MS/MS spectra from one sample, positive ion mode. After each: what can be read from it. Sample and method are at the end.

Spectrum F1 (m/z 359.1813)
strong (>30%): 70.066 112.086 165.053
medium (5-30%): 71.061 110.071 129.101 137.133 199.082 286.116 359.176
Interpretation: By mass alone: 137.133 C10H17+, 112.086 C5H10N3+, 71.061 C3H7N2+, 70.066 C4H8N+. Commonly read as 70.066 (proline immonium), though other structures fit. Formula: undetermined. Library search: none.

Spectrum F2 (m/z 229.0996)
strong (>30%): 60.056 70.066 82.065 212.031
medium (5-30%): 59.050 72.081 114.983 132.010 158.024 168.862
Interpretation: By mass alone: 82.065 C5H8N+, 72.081 C4H10N+, 70.066 C4H8N+, 59.050 C3H7O+. Commonly read as 70.066 (proline immonium), though other structures fit. Formula: undetermined. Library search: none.

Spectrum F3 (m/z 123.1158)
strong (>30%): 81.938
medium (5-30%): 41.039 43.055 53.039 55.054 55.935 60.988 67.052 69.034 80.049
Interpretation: Mass differences fit C4H8 to 67.052. By mass alone: 55.054 C4H7+, 53.039 C4H5+, 43.055 C3H7+, 41.039 C3H5+. Formula: undetermined. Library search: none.

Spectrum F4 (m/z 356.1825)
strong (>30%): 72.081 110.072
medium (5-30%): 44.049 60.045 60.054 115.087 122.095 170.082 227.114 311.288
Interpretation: By mass alone: 115.087 C5H11N2O+, 72.081 C4H10N+, 60.045 C2H6NO+, 44.049 C2H6N+. Ranked ion formulas (unconfirmed): C16H26N3O6+ (67% of fragment height). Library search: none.

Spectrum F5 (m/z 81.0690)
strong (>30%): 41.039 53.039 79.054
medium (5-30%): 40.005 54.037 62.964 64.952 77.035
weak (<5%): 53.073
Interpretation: Possibly a dimer of the ion at 41.039. By mass alone: 79.054 C6H7+, 53.039 C4H5+, 41.039 C3H5+. Formula: undetermined. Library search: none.

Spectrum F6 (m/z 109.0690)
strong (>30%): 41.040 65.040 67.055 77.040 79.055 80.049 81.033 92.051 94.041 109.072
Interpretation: Formula: undetermined. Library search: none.

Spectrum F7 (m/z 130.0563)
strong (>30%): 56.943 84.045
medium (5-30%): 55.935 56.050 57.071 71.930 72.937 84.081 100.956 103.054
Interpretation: By mass alone: 84.081 C5H10N+, 57.071 C4H9+, 56.050 C3H6N+. Commonly read as 84.081 (lysine or pipecolate immonium), though other structures fit. Formula: undetermined. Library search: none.

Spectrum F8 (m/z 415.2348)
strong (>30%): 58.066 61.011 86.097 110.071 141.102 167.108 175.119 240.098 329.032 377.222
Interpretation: By mass alone: 86.097 C5H12N+, 58.066 C3H8N+. Commonly read as 86.097 (leucine or isoleucine immonium), though other structures fit. Formula: undetermined. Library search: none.

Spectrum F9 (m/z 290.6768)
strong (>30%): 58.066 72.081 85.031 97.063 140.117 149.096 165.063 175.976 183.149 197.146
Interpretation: By mass alone: 72.081 C4H10N+, 58.066 C3H8N+. Formula: undetermined. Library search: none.

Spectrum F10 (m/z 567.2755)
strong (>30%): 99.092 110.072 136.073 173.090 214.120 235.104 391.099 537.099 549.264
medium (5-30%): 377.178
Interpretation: Mass differences fit H2O to 549.264. By mass alone: 99.092 C5H11N2+. Formula: undetermined. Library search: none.

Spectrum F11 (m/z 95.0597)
strong (>30%): 41.039 [C3H5+] 55.055 [C4H7+] 67.054
medium (5-30%): 53.039 [C4H5+] 55.019 62.982 67.042 68.049 [C4H6N+] 78.032 78.041
Interpretation: Ion formula probably C5H7N2+. This spectrum alone may not be enough to confirm it. Confidence 0.78.

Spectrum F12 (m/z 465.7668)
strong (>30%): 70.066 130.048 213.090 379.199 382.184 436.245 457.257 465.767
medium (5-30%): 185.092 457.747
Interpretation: Formula: undetermined. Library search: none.

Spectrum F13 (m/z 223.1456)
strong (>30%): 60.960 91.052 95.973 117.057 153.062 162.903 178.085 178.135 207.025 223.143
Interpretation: Formula: undetermined. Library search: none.

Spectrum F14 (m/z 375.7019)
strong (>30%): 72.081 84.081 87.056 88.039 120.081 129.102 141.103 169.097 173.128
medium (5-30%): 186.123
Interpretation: By mass alone: 141.103 C7H13N2O+, 120.081 C8H10N+, 88.039 C3H6NO2+, 87.056 C3H7N2O+, 84.081 C5H10N+, 72.081 C4H10N+. Commonly read as 120.081 (phenylalanine immonium), 84.081 (lysine or pipecolate immonium), though other structures fit. Formula: undetermined. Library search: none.

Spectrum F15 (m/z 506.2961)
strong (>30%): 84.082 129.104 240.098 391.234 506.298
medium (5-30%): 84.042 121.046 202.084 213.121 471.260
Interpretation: Mass differences fit H2O + NH3 to 471.260. By mass alone: 84.082 C5H10N+. Commonly read as 84.082 (lysine or pipecolate immonium), though other structures fit. Formula: undetermined. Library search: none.

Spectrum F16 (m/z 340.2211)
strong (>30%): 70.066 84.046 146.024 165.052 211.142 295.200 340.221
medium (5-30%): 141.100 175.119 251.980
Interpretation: Mass differences fit CH3NO to 295.200. By mass alone: 70.066 C4H8N+. Commonly read as 70.066 (proline immonium), though other structures fit. Formula: undetermined. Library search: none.

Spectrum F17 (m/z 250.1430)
strong (>30%): 120.078 146.096 [C10H12N+]
medium (5-30%): 84.961 85.028 [C4H5O2+] 86.060 [C4H8NO+] 116.872 127.937 133.023 194.033 203.928
Interpretation: Ion formula probably C14H20NO3+. Confidence 0.86.

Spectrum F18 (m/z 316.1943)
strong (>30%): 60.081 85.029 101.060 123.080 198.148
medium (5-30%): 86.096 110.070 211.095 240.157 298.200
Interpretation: By mass alone: 86.096 C5H12N+, 85.029 C4H5O2+, 60.081 C3H10N+. Commonly read as 86.096 (leucine or isoleucine immonium), 85.029 (the acylcarnitine marker), though other structures fit. Ranked ion formulas (unconfirmed): C16H30NO3S+ (69% of fragment height). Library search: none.

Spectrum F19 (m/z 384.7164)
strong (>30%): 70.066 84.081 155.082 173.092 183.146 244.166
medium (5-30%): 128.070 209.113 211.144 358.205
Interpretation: By mass alone: 84.081 C5H10N+, 70.066 C4H8N+. Commonly read as 84.081 (lysine or pipecolate immonium), 70.066 (proline immonium), though other structures fit. Formula: undetermined. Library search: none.

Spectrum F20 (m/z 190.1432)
strong (>30%): 55.054 [C4H7+] 72.080 [C4H10N+] 109.100 114.092 [C6H12NO+]
medium (5-30%): 69.071 [C5H9+] 70.066 [C4H8N+] 71.085 [C5H11+] 132.903 147.013 161.903
Interpretation: Ion C9H20NO3+, likely [M+H]+ of C9H19NO3; structure open. Confidence 0.79.

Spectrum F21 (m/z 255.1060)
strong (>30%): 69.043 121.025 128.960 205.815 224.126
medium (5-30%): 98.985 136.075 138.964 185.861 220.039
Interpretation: Formula: undetermined. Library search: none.

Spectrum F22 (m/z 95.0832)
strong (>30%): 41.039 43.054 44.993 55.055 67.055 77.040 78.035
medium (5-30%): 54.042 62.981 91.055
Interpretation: By mass alone: 43.054 C3H7+. Formula: undetermined. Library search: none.

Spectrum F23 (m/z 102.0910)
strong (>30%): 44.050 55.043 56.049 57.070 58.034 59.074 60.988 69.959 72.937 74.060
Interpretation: Ion formula probably C5H12NO+. Some main peaks are unassigned, so the spectrum may be mixed.

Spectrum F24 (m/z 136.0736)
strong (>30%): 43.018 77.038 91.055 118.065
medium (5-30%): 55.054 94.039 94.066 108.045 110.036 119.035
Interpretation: By mass alone: 94.066 C6H8N+, 55.054 C4H7+, 43.018 C2H3O+. Formula: undetermined. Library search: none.

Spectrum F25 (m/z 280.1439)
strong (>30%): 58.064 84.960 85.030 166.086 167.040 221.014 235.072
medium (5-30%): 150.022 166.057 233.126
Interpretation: By mass alone: 58.064 C3H8N+. Formula: undetermined. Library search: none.

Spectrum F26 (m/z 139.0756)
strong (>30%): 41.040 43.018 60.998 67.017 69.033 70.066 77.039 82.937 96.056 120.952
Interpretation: By mass alone: 77.039 C6H5+, 70.066 C4H8N+, 43.018 C2H3O+, 41.040 C3H5+. Commonly read as 70.066 (proline immonium), though other structures fit. Formula: undetermined. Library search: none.

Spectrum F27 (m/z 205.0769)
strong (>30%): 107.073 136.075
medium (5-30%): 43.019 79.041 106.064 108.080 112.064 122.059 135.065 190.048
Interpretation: Formula: undetermined. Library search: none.

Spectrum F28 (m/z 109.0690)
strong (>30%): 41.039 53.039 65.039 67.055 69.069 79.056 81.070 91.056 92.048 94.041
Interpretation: Formula: undetermined. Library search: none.

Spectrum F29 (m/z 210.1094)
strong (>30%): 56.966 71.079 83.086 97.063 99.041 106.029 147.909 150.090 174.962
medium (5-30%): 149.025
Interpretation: By mass alone: 83.086 C6H11+. Formula: undetermined. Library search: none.

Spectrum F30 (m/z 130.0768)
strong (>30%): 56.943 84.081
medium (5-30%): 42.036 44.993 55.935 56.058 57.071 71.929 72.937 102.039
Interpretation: Formula: undetermined. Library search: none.

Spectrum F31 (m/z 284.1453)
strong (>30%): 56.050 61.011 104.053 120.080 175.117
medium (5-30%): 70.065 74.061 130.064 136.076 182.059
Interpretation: By mass alone: 74.061 C3H8NO+, 70.065 C4H8N+, 56.050 C3H6N+. Commonly read as 70.065 (proline immonium), though other structures fit. Formula: undetermined. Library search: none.

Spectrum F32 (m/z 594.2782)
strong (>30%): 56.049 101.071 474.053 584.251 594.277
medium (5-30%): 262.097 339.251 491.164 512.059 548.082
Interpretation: By mass alone: 101.071 C4H9N2O+, 56.049 C3H6N+. Formula: undetermined. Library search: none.

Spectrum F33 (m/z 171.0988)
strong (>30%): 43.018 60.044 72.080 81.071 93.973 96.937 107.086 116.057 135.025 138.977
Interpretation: Formula: undetermined. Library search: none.

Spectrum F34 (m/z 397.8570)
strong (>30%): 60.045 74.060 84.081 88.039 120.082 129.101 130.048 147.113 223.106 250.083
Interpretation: By mass alone: 120.082 C8H10N+, 88.039 C3H6NO2+, 84.081 C5H10N+, 74.060 C3H8NO+, 60.045 C2H6NO+. Commonly read as 120.082 (phenylalanine immonium), 84.081 (lysine or pipecolate immonium), though other structures fit. Formula: undetermined. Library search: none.

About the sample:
Sample origin: Homo sapiens
MS platform: 6545 Q-TOF LC/MS
Study: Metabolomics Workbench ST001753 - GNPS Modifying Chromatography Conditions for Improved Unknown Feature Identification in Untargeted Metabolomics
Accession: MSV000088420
